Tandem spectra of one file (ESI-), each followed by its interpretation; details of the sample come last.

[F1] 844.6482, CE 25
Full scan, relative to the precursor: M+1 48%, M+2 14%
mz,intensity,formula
78.9582,20,
152.9955,30,C3H6O5P-
279.2337,15,C18H31O2-
281.2490,25,C18H33O2-
283.2652,11,C18H35O2-
307.2652,100,C20H35O2-
309.2818,5,C20H37O2-
335.2971,69,C22H39O2-
339.3281,41,C22H43O2-
367.3597,6,C24H47O2-
417.2433,8,C21H38O6P-
419.2589,6,C21H40O6P-
475.3222,30,C25H48O6P-
493.3345,10,
494.3628,6,C25H53NO6P-
503.3495,4,
757.5773,44,C43H82O8P- (C4H9NO lost)
784.6266,77,C45H87NO7P- (C2H4O2 lost)
ID: Tentatively the lipid PC O-38:2 (C46H90NO7P, [M+HCOO]-). RT 12.8 min.

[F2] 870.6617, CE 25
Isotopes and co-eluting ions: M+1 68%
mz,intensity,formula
78.9583,30,O3P-
152.9949,51,
281.2496,36,C18H33O2-
283.2626,17,
307.2665,17,
333.2809,29,C22H37O2-
335.2972,79,C22H39O2-
358.0692,10,
361.3136,78,
365.3420,65,
419.2588,15,C21H40O6P-
501.3376,42,C27H50O6P-
783.5997,76,
810.6429,100,C47H89NO7P- (C2H4O2 lost)
ID: Tentatively the lipid PC O-40:3 (C48H92NO7P, [M+HCOO]-). A better scan would help confirm this. RT 12.7 min.

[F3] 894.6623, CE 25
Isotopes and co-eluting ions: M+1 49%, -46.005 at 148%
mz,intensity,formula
301.2176,94,C20H29O2-
329.2486,92,C22H33O2-
359.2969,61,C24H39O2-
834.6436,100,
ID: Ion formula probably C51H93NO9P-. Likely class: Glycerophospholipids. A better scan would help confirm this. RT 12.8 min.

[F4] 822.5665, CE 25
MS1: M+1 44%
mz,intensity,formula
168.0429,7,
305.2506,14,
307.2657,10,C20H35O2-
335.2967,100,C22H39O2-
436.2860,7,C28H38NO3-
754.5788,33,C43H81NO7P- (CHNaO2 lost)
772.6450,35,
ID: Ion formula probably C44H82NNaO9P-. This ion alone may not settle the call. RT 12.8 min.

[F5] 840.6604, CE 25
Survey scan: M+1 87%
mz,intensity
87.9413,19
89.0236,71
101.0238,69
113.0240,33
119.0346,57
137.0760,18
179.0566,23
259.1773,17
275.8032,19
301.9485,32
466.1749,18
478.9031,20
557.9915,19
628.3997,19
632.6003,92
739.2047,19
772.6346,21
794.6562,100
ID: Composition C48H90NO10-; not identified further. RT 12.8 min.

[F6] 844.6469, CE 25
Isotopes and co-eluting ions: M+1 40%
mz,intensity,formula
279.2341,17,C18H31O2-
281.2499,7,C18H33O2-
307.2653,13,C20H35O2-
335.2969,100,C22H39O2-
466.3324,8,C23H49NO6P-
784.6272,56,
ID: Tentatively the lipid PC O-38:2 (C46H90NO7P, [M+HCOO]-). RT 12.7 min.

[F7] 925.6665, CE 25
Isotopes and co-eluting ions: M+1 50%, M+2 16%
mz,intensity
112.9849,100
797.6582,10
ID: Ion formula probably C49H95N2NaO10P-. This ion alone may not settle the call. RT 12.7 min.

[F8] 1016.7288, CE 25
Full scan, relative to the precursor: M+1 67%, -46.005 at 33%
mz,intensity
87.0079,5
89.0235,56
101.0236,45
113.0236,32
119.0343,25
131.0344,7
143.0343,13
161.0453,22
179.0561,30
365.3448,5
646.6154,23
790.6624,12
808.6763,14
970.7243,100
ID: Composition C55H102NO15-; not identified further. RT 12.7 min.

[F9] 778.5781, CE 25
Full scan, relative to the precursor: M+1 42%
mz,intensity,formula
89.0939,10,
255.2337,39,C16H31O2-
303.2344,91,C20H31O2-
331.2657,100,C22H35O2-
464.3139,18,
492.3532,17,
718.5474,10,
751.3668,10,
778.5797,37,C45H81NO7P- precursor
ID: Ion C45H81NO7P-, likely [M-H]- of C45H82NO7P; structure open. Likely class: Glycerophospholipids. A better scan would help confirm this. RT 12.8 min.

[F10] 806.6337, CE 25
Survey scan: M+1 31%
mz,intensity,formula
255.2336,64,C16H31O2-
269.2496,100,C17H33O2-
281.2516,6,
282.2533,8,
283.2578,6,
289.3100,5,
301.9503,12,
329.2501,6,C22H33O2-
357.2826,11,
494.3656,9,
508.3753,7,
691.6165,7,
746.6098,67,C42H85NO7P- (C2H4O2 lost)
759.9051,5,
ID: Tentatively the lipid PC O-35:0 (C43H88NO7P, [M+HCOO]-). RT 12.7 min.

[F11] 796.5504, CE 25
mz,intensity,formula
78.9582,28,
115.0558,5,C9H7-
164.1149,5,
168.0428,72,
279.2351,5,
281.2492,100,C18H33O2-
283.2664,9,
305.2501,18,C20H33O2-
309.2818,18,
333.2798,24,
335.2990,9,
427.4608,5,
445.6746,5,
464.3187,9,
728.5684,30,
782.2681,4,
ID: Likely the lipid PE O-36:2 (C41H80NO7P, [M-H+HCOONa]-). This ion alone may not settle the call. RT 12.7 min.

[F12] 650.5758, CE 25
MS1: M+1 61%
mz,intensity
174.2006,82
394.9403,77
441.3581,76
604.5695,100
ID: Ion formula probably C40H76NO5-. RT 12.7 min.

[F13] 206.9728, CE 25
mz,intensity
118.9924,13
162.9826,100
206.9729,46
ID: Likely inorganic or metal-containing ion. A better scan would help confirm this. RT 12.8 min.

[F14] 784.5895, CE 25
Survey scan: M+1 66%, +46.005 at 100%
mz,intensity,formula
124.0056,5,
168.0440,6,C4H11NO4P-
255.2339,7,C16H31O2-
267.2329,6,C17H31O2-
269.2495,24,C17H33O2-
279.2347,20,C18H31O2-
281.2491,19,C18H33O2-
283.2668,19,
297.2811,8,C19H37O2-
301.9031,9,
307.2647,100,C20H35O2-
309.2801,8,C20H37O2-
321.2810,70,C21H37O2-
335.2973,67,C22H39O2-
494.3621,6,C25H53NO6P-
571.5146,5,
716.5532,7,
ID: Ion formula probably C44H83NO8P-. RT 12.8 min.

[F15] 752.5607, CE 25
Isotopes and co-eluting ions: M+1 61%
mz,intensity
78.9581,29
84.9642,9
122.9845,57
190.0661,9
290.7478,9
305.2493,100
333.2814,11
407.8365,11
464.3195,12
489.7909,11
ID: Ion formula probably C43H79NO7P-. RT 12.7 min.

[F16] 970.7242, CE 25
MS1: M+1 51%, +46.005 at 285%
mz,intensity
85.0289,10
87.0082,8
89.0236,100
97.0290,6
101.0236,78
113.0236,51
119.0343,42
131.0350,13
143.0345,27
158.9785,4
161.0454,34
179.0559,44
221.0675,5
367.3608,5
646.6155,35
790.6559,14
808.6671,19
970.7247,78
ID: Composition C54H100NO13-; not identified further. RT 12.8 min.

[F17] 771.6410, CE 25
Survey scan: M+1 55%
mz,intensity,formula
78.9582,12,
168.0428,45,C4H11NO4P-
281.2500,9,C18H33O2-
282.2527,5,
283.2670,5,
284.2679,2,
307.2650,13,C20H35O2-
308.2683,8,
309.2834,4,
310.2846,2,
323.2960,2,C21H39O2-
324.3017,2,
771.6426,100,C44H88N2O6P- precursor
ID: Ion C44H88N2O6P-, likely [M-H]- of C44H89N2O6P; structure open. Likely class: Sphingolipids. RT 12.7 min.

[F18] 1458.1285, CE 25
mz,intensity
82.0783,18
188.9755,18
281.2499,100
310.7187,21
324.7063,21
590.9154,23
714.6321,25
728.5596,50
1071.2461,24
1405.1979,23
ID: Composition C82H159N2O14P2-; not identified further. This ion alone may not settle the call. Much of the strong signal is not assigned to this ion. RT 12.7 min.

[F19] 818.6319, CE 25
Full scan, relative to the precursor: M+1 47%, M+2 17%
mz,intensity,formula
281.2495,100,C18H33O2-
309.2814,16,C20H37O2-
357.2814,13,C24H37O2-
494.3654,7,
758.6094,51,C43H85NO7P- (C2H4O2 lost)
ID: Tentatively the lipid PC O-36:1 (C44H88NO7P, [M+HCOO]-). RT 12.7 min.

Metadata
Organism: Homo sapiens
Acquired on: ABI Sciex 6600 TripleTOF
Preparation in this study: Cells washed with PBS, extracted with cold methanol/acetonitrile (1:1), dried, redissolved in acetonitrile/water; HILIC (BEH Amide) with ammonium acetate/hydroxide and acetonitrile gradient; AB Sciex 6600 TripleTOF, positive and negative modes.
Sample: strain: PLC/PRF/5 (PLC) hepatocellular carcinoma cell line; genotype: circLARP2 knockout; material: Cultured cells; chromatography: HILIC; ACQUITY UPLC BEH Amide (100 x 2.1mm,1.7um)
Data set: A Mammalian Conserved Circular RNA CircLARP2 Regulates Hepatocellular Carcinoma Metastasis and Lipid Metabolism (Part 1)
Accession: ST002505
